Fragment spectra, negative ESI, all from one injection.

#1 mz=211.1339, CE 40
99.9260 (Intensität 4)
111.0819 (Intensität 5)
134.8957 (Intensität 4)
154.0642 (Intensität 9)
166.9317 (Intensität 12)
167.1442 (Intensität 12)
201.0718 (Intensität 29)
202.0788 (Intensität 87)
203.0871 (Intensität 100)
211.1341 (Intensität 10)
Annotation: Likely formula C12H20O3 ([M-H]-, ion C12H19O3-). Much of the strong signal is not assigned to this ion. The spectrum may be mixed. It comes off at 9.0 min.

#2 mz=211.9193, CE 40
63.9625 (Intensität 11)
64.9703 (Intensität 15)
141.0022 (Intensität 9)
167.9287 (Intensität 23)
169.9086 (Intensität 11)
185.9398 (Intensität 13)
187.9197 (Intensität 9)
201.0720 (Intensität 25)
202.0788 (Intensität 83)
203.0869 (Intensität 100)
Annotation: Likely inorganic or metal-containing ion. Confidence 0.80. The spectrum may be mixed. It comes off at 9.0 min.

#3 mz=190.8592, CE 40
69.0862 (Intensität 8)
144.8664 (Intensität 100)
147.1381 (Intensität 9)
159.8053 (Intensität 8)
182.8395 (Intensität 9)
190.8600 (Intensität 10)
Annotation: Likely inorganic or metal-containing ion. Confidence 0.65. The spectrum may be mixed. It comes off at 9.0 min.

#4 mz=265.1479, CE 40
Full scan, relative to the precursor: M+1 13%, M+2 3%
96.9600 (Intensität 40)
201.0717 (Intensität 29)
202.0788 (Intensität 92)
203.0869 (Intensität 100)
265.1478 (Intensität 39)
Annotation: The ion is C12H25O4S-. Much of the strong signal is not assigned to this ion. It comes off at 9.1 min.

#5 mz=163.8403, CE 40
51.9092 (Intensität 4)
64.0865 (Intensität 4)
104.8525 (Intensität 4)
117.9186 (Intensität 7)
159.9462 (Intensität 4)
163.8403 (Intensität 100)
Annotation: Likely inorganic or metal-containing ion. Confidence 0.65. It comes off at 9.1 min.

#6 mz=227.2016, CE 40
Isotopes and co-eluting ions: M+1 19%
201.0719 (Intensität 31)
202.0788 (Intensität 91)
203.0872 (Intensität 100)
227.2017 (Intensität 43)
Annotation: The ion is C14H27O2-. Much of the strong signal is not assigned to this ion. It comes off at 9.1 min.

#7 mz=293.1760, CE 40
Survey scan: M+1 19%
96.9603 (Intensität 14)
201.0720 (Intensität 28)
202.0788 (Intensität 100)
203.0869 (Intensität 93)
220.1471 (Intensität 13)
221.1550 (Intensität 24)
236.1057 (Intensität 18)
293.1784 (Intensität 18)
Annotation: Ion formula probably C17H25O4-. Much of the strong signal is not assigned to this ion. It comes off at 9.2 min.

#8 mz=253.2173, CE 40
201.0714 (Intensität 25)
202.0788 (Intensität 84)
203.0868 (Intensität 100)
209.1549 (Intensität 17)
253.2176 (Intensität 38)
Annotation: Likely formula C16H30O2 ([M-H]-, ion C16H29O2-). Much of the strong signal is not assigned to this ion. The spectrum may be mixed. It comes off at 9.2 min.

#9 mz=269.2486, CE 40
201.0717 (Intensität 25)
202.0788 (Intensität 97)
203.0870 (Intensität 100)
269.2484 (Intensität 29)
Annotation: Ion formula probably C17H33O2-. Much of the strong signal is not assigned to this ion. The spectrum may be mixed. It comes off at 9.2 min.

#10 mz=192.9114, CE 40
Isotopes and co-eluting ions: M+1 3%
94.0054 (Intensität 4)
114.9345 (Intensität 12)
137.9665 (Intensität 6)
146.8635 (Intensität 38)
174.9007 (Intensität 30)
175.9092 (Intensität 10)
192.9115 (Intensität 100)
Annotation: Likely inorganic or metal-containing ion. Confidence 0.80. It comes off at 9.2 min.

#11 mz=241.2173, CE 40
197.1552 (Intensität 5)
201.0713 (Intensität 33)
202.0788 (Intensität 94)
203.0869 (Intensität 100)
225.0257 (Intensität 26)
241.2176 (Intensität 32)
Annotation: The ion is C15H29O2-. Much of the strong signal is not assigned to this ion. The spectrum may be mixed. It comes off at 9.2 min.

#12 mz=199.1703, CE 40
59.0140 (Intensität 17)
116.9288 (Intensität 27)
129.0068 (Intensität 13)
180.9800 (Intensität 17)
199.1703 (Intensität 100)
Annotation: Likely formula C12H24O2 ([M-H]-, ion C12H23O2-). The spectrum may be mixed. It comes off at 9.2 min.

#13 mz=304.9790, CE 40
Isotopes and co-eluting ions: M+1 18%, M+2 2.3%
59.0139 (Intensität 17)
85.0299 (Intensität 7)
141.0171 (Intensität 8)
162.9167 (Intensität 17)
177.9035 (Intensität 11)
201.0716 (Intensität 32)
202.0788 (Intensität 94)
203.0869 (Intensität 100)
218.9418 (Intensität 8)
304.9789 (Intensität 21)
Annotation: No annotation. It comes off at 9.3 min.

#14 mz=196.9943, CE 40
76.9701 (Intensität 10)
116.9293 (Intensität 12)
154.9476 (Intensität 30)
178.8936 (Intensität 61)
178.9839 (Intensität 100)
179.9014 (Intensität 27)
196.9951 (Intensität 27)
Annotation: Likely inorganic or metal-containing ion. Confidence 0.80. The spectrum may be mixed. It comes off at 9.3 min.

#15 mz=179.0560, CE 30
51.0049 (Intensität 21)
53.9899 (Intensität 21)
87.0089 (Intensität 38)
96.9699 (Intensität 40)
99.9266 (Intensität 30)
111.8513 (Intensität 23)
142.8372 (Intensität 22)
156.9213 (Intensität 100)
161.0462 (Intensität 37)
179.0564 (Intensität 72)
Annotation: The ion is C6H11O6-. The spectrum may be mixed. It comes off at 9.3 min.

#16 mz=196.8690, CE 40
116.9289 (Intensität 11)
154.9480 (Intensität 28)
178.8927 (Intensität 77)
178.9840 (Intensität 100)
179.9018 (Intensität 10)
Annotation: Likely inorganic or metal-containing ion. Confidence 0.65. The spectrum may be mixed. It comes off at 9.4 min.

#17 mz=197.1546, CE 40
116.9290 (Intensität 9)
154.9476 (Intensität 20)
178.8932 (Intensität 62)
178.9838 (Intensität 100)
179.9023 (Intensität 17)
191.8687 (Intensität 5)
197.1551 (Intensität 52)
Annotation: Ion formula probably C12H21O2-. Much of the strong signal is not assigned to this ion. The spectrum may be mixed. It comes off at 9.5 min.

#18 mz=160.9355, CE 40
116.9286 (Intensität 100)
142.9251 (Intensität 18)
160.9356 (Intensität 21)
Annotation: Likely inorganic or metal-containing ion. Confidence 0.80. It comes off at 9.5 min.

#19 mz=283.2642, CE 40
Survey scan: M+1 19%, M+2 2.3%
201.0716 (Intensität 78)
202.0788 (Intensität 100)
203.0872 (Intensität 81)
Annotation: The ion is C18H35O2-. Much of the strong signal is not assigned to this ion. It comes off at 9.5 min.

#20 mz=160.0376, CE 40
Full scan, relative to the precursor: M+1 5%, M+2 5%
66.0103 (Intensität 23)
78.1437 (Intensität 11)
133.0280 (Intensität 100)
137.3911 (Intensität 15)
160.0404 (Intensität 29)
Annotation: Ion formula probably C5H2N7-. This scan alone may not settle the call. It comes off at 9.6 min.

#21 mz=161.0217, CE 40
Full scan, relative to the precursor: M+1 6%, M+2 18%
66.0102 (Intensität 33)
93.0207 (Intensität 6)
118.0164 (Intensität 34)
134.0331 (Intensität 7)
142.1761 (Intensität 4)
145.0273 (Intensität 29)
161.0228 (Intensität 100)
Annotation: Likely formula C5H2N6O ([M-H]-, ion C5HN6O-). Confidence 0.77. It comes off at 9.6 min.

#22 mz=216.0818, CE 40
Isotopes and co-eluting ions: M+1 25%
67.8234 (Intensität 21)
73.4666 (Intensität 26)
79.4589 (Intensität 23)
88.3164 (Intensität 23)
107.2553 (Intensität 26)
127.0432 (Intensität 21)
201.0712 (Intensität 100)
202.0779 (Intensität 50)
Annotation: The ion is C16H10N-. It comes off at 9.7 min.

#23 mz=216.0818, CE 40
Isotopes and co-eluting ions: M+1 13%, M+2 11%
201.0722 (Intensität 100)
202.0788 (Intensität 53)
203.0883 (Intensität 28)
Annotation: Ion formula probably C16H10N-. This scan alone may not settle the call. It comes off at 9.8 min.

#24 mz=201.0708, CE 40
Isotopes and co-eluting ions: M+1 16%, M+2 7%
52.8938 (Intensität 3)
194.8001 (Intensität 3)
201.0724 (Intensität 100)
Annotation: Ion formula probably C16H9-. Possibly formed in the source. It comes off at 9.9 min.

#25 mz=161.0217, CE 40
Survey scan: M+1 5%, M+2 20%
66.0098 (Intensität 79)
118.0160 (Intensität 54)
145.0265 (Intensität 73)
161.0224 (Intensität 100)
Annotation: Likely formula C5H2N6O ([M-H]-, ion C5HN6O-). Confidence 0.78. It comes off at 10.0 min.

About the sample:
Mass spectrometer: Thermo Orbitrap Exploris 120
Run type: pooled QC
This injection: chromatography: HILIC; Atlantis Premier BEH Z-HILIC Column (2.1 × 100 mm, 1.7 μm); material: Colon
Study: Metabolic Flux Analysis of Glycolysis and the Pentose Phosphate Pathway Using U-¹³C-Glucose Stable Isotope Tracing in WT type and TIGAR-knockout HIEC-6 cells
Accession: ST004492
